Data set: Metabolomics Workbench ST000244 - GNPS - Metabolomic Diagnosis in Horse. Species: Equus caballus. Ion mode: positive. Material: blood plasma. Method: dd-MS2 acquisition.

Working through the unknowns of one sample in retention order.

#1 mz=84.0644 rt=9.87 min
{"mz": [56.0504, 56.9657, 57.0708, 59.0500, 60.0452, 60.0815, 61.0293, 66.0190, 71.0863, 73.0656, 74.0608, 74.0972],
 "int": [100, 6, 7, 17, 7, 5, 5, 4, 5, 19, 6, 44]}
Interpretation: Not annotated.

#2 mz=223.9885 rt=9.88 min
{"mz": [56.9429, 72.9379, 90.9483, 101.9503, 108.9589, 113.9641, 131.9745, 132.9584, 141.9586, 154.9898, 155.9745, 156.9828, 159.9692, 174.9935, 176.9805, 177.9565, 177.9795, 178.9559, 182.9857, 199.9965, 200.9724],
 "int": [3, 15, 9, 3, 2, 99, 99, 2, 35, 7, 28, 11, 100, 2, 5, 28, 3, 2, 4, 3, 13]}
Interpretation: Likely inorganic or metal-containing ion.

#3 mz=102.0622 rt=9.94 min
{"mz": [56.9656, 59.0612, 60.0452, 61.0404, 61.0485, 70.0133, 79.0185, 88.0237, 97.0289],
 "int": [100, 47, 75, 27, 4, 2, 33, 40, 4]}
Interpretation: No confident match or formula.

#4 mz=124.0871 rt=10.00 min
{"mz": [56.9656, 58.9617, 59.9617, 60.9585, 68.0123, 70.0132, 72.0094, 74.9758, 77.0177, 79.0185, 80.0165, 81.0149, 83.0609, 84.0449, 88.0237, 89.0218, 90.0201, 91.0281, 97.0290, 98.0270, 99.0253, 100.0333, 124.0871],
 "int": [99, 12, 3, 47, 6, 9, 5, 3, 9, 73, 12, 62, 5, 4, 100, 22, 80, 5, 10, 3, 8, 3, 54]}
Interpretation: Ion formula probably C6H10N3+. This scan alone may not settle the call. Some main peaks are unassigned, so the spectrum may be mixed.

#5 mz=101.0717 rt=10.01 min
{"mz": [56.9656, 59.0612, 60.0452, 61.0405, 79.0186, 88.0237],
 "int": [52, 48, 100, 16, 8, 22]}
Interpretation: Losses from the precursor: C2H2O to 59.0612. Small ions: 60.0452 C2H6NO+, 59.0612 C2H7N2+.

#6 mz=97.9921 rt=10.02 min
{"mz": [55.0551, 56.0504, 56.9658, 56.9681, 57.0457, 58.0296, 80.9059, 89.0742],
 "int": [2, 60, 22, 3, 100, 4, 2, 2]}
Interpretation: Unknown.

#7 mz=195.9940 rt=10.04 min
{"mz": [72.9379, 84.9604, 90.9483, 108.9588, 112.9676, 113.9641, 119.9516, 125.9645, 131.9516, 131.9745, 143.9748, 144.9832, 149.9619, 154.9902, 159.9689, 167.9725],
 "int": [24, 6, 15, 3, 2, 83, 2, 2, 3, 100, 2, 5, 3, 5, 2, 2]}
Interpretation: Likely inorganic or metal-containing ion.

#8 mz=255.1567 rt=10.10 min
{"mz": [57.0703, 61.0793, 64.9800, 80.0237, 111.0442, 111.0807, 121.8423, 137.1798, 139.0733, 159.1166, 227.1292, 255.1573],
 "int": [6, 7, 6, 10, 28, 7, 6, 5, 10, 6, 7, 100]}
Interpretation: Fragments: 139.0733 C6H12NaO2+, 111.0442 C6H7O2+. Ion formula probably C12H24NaO4+.
Structure candidates for C12H24O4 [M+Na]+, most likely first: 2-(2-butoxyethoxy)ethyl butanoate, CCCCOCCOCCOC(=O)CCC 0.11 | none of these 0.89

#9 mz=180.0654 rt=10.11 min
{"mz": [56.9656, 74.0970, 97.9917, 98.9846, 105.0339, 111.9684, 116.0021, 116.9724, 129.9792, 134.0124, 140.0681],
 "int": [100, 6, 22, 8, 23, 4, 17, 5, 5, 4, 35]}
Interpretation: Ion formula probably C9H10NO3+. Some main peaks are unassigned, so the spectrum may be mixed.

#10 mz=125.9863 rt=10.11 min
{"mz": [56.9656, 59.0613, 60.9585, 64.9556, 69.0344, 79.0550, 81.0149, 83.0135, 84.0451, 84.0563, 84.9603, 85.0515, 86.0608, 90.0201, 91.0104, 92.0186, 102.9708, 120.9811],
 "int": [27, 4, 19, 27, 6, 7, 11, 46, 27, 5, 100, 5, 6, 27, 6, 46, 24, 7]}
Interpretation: Likely inorganic or metal-containing ion.

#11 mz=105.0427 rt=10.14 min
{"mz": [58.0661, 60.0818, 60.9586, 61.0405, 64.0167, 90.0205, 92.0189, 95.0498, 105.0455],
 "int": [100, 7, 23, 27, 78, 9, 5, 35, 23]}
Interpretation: No confident match or formula.

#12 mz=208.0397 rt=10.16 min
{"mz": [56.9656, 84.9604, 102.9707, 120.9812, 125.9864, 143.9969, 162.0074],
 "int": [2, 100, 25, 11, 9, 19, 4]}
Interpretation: Reads as calcium adduct ion (CaC7H10N3O2+).

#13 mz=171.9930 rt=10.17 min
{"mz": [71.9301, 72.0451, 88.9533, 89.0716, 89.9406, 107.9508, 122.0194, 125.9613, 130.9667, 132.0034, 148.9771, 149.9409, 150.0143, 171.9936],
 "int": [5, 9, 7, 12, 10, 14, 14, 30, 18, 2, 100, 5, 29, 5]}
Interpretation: Likely inorganic or metal-containing ion.

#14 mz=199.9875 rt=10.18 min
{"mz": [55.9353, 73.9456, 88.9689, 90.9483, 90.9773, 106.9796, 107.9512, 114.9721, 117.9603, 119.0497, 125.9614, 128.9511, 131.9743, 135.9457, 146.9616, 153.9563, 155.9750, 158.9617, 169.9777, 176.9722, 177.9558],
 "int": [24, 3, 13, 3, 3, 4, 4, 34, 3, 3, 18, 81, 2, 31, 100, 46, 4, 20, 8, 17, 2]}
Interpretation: Likely inorganic or metal-containing ion.

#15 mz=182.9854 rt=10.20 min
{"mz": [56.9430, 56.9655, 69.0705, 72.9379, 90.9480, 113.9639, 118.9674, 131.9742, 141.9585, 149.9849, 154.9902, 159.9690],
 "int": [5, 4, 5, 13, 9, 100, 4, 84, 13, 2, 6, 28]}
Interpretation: Likely inorganic or metal-containing ion.

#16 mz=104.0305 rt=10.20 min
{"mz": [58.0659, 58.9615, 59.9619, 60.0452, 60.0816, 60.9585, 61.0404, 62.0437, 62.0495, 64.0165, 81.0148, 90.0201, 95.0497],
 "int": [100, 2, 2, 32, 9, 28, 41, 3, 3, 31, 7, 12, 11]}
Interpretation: No confident match or formula.

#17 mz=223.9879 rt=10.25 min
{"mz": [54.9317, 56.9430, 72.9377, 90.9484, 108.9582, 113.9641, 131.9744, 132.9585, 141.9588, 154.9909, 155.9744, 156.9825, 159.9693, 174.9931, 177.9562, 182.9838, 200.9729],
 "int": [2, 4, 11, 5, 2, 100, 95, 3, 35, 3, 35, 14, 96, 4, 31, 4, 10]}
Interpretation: Likely inorganic or metal-containing ion.

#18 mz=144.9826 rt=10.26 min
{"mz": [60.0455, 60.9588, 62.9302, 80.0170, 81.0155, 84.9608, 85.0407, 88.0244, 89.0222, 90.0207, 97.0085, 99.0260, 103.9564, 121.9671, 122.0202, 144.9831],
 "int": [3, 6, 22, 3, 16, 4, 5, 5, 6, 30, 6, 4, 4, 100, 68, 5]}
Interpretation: Likely inorganic or metal-containing ion.

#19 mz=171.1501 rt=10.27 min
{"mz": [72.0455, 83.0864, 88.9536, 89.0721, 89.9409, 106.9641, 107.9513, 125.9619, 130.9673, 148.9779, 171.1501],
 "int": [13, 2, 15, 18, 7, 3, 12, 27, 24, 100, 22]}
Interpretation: Fragments: 89.0721 C3H9N2O+, 72.0455 C3H6NO+. Ion formula probably C9H19N2O+. Some main peaks are unassigned, so the spectrum may be mixed.
